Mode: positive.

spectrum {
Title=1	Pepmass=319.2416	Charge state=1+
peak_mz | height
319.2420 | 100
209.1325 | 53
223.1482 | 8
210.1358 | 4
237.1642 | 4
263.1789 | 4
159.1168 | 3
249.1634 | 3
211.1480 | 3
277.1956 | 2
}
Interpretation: Best ion formula, uncertain: C24H31+. A better scan would help confirm this. It comes off at 5.0 min.

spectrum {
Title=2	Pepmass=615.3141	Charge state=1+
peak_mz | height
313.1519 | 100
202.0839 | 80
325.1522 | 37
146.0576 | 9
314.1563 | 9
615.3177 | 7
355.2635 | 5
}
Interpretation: Main product ions: 202.0839 C10H13NNaO2+, 146.0576 C7H9NNaO+. Likely Urobilinogen, CCC1=C(C)C(Cc2[nH]c(Cc3[nH]c(CC4NC(=O)C(C)=C4CC)c(C)c3CCC(=O)O)c(CCC(=O)O)c2C)NC1=O (C33H44N4O6, [M+Na]+). Likely class: Tetrapyrroles and derivatives. It comes off at 5.0 min.
Ranked candidates for C33H44N4O6 [M+Na]+: 0.74 Urobilinogen, CCC1=C(C)C(Cc2[nH]c(Cc3[nH]c(CC4NC(=O)C(C)=C4CC)c(C)c3CCC(=O)O)c(CCC(=O)O)c2C)NC1=O; 0.08 CCC1=C(C)C(Cc2[nH]c(Cc3[nH]c(CC4NC(=O)C(CC)=C4C)c(C)c3CCC(=O)O)c(CCC(=O)O)c2C)NC1=O; 0.18 none of these

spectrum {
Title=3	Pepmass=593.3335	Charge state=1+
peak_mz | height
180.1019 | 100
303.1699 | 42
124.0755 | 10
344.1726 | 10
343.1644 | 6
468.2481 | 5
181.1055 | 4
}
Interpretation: Fragments: 468.2481 C26H34N3O5+, 343.1644 C19H23N2O4+, 303.1699 C17H23N2O3+, 180.1019 C10H14NO2+, 124.0755 C7H10NO+. Likely Urobilinogen, CCC1=C(C)C(Cc2[nH]c(Cc3[nH]c(CC4NC(=O)C(C)=C4CC)c(C)c3CCC(=O)O)c(CCC(=O)O)c2C)NC1=O (C33H44N4O6, [M+H]+). Likely class: Tetrapyrroles and derivatives. It comes off at 5.0 min.
Ranked candidates for C33H44N4O6 [M+H]+: 0.70 Urobilinogen, CCC1=C(C)C(Cc2[nH]c(Cc3[nH]c(CC4NC(=O)C(C)=C4CC)c(C)c3CCC(=O)O)c(CCC(=O)O)c2C)NC1=O; 0.06 CCC1=C(C)C(Cc2[nH]c(Cc3[nH]c(CC4NC(=O)C(CC)=C4C)c(C)c3CCC(=O)O)c(CCC(=O)O)c2C)NC1=O; 0.24 none of these

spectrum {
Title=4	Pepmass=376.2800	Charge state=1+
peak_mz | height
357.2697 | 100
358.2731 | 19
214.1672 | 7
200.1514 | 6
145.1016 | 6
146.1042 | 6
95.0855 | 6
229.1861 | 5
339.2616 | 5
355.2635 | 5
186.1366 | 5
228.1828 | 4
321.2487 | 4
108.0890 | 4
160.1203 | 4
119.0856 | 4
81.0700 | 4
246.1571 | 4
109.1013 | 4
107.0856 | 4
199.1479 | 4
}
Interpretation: By mass alone: 145.1016 C11H13+, 95.0855 C7H11+. It comes off at 5.1 min.

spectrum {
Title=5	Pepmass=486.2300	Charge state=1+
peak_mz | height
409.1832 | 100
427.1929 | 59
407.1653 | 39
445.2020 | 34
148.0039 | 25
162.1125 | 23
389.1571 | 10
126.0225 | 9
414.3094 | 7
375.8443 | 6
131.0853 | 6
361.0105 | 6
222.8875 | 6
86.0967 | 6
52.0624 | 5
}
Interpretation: By mass alone: 162.1125 C7H16NO3+, 131.0853 C10H11+, 86.0967 C5H12N+. It comes off at 5.1 min.

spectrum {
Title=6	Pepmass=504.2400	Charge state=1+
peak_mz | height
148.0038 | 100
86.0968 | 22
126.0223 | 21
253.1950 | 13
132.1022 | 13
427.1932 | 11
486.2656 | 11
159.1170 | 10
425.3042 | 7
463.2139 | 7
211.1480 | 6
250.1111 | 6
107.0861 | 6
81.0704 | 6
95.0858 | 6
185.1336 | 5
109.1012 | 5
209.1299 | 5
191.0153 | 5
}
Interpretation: Best ion formula, uncertain: C25H39NNaO6S+. This ion alone may not settle the call. It comes off at 5.1 min.

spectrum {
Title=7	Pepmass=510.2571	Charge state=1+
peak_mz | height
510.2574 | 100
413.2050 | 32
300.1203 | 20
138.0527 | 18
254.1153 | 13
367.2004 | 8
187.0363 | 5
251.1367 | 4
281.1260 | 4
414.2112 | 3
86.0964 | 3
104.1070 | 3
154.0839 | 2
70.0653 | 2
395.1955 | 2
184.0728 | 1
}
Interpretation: Assigned ions: 413.2050 C21H30N2NaO5+, 254.1153 C14H17NNaO2+, 138.0527 C5H9NNaO2+. C26H37N3NaO6+; most likely C26H37N3O6 as [M+Na]+. No structure assigned. It comes off at 5.1 min.

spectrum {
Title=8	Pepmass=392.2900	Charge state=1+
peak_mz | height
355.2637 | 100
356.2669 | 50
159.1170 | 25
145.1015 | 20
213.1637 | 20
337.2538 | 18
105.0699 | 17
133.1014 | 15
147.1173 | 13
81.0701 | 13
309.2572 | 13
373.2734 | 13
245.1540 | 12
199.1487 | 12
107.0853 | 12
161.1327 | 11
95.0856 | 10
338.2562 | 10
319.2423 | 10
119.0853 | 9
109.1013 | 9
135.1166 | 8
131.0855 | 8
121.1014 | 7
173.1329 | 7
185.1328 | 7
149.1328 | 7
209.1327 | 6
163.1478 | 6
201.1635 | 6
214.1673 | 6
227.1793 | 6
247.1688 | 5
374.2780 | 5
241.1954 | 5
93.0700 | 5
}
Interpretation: By mass alone: 159.1170 C12H15+, 145.1015 C11H13+, 105.0699 C8H9+. It comes off at 5.1 min.

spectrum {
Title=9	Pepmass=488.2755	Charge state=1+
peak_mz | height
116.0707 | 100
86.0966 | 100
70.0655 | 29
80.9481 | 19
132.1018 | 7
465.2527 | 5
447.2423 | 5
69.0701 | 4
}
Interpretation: Fragment formulas: 132.1018 C6H14NO2+, 116.0707 C5H10NO2+, 86.0966 C5H12N+, 70.0655 C4H8N+, 69.0701 C5H9+. C26H38N3O6+; most likely C26H37N3O6 as [M+H]+. No structure assigned. Likely class: Carboxylic acids and derivatives. It comes off at 5.1 min.
Ranked candidates for C26H37N3O6 [M+H]+: 0.09 CCC(C)C(NC(=O)C(=O)Cc1ccccc1)C(=O)NC(C(=O)N1CCCC1C(=O)O)C(C)CC (in silico); 0.03 CCC(C)C(NC(=O)C(CC(C)C)NC(=O)C(=O)Cc1ccccc1)C(=O)N1CCCC1C(=O)O (in silico); 0.88 none of these

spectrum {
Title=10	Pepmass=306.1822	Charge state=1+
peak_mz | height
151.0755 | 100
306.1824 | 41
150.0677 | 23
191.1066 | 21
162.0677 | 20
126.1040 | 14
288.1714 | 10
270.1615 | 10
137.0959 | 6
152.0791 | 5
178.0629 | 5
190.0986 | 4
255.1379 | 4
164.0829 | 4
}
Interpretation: Losses from the precursor: H2O to 288.1714. Candidate ion formulas, none certain: C16H24N3O3+ (score 0.28, explains 84%). It comes off at 5.1 min.

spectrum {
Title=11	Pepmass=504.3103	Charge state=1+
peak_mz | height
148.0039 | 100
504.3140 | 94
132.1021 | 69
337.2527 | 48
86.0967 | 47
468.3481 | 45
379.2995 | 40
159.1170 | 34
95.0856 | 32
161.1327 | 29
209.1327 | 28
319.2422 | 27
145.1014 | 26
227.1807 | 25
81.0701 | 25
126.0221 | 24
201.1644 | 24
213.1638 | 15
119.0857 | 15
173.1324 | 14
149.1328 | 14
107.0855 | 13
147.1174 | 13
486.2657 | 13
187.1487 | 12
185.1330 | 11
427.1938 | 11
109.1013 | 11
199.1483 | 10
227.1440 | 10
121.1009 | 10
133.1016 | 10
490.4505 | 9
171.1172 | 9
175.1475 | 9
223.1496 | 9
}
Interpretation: C27H47NNaO4S+; most likely C27H47NO4S as [M+Na]+. No structure assigned. This ion alone may not settle the call. It comes off at 5.1 min.

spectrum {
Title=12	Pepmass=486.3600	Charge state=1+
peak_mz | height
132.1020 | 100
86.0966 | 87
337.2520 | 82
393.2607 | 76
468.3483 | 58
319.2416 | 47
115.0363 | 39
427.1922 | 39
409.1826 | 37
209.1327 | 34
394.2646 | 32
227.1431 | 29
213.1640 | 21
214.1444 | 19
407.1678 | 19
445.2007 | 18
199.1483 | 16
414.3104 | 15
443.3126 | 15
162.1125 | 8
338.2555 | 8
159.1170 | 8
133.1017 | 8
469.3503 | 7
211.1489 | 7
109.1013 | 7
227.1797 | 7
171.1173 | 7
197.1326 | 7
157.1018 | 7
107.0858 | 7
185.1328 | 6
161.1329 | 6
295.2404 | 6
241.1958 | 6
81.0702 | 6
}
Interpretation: Main product ions: 337.2520 C24H33O+, 132.1020 C6H14NO2+, 86.0966 C5H12N+. [M+H-2H2O]+ of C30H51NO6; probably Leucocholic acid, CC(C)CC(NC(=O)CCC(C)C1CCC2C3C(O)CC4CC(O)CCC4(C)C3CC(O)C12C)C(=O)O or a near isomer. It comes off at 5.2 min.
Ranked candidates for C30H51NO6 [M+H-2H2O]+: 0.46 Leucocholic acid, CC(C)CC(NC(=O)CCC(C)C1CCC2C3C(O)CC4CC(O)CCC4(C)C3CC(O)C12C)C(=O)O; 0.21 Ile-CA, CCC(C)C(NC(=O)CCC(C)C1CCC2C3C(O)CC4CC(O)CCC4(C)C3CC(O)C12C)C(=O)O; 0.33 none of these

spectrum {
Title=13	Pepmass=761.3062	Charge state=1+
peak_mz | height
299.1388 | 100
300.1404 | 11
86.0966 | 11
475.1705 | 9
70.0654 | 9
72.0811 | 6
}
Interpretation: Best ion formula, uncertain: C39H45N4O12+. A better scan would help confirm this. It comes off at 5.2 min.
Ranked candidates for C39H44N4O12 [M+H]+: 0.11 C=CC1=C(C)C(=CC2=NC(Cc3[nH]c(C=C4NC(=O)C(C)=C4C=C)c(C)c3CCC(=O)OC3OC(C(=O)O)C(O)C(O)C3O)C(CCC(=O)O)=C2C)NC1=O; 0.09 Bilirubin glucuronide, C=CC1=C(C)C(=Cc2[nH]c(Cc3[nH]c(C=C4NC(=O)C(C)=C4C=C)c(C)c3CCC(=O)O)c(CCC(=O)OC3OC(C(=O)O)C(O)C(O)C3O)c2C)NC1=O; 0.80 none of these

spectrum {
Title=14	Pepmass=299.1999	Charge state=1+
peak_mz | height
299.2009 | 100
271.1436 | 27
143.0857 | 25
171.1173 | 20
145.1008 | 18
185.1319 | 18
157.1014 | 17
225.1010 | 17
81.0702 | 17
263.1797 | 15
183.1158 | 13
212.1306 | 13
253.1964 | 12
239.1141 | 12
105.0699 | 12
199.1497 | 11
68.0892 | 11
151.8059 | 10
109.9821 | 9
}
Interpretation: Losses from the precursor: 2 H2O to 263.1797. Assigned ions: 185.1319 C14H17+, 171.1173 C13H15+, 145.1008 C11H13+, 143.0857 C11H11+. Composition C20H27O2+; not identified further. It comes off at 5.2 min.

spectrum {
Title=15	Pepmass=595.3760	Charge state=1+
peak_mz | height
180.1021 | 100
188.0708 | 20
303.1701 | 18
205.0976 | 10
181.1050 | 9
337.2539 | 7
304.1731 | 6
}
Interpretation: Fragment formulas: 303.1701 C17H23N2O3+, 188.0708 C11H10NO2+, 180.1021 C10H14NO2+. [M+H]+ of C35H50N2O6; probably Trp-CA, CC(CCC(=O)NC(Cc1c[nH]c2ccccc12)C(=O)O)C1CCC2C3C(O)CC4CC(O)CCC4(C)C3CC(O)C12C or a near isomer. Likely class: Steroids and steroid derivatives. It comes off at 5.2 min.
Ranked candidates for C35H50N2O6 [M+H]+: 0.21 Trp-CA, CC(CCC(=O)NC(Cc1c[nH]c2ccccc12)C(=O)O)C1CCC2C3C(O)CC4CC(O)CCC4(C)C3CC(O)C12C; 0.79 none of these

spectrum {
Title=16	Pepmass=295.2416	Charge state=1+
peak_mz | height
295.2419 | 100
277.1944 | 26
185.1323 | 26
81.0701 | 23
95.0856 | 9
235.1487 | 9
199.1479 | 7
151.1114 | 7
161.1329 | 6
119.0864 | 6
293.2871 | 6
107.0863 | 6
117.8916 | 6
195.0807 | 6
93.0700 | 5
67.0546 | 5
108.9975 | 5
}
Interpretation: By mass alone: 161.1329 C12H17+, 95.0856 C7H11+, 81.0701 C6H9+. It comes off at 5.2 min.

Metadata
Species: Mus musculus
MS platform: Q Exactive
Extract: methanol-water (1:1)
Method: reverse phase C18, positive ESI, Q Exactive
Project: ABX 3D Mouse Plates 1-16
MassIVE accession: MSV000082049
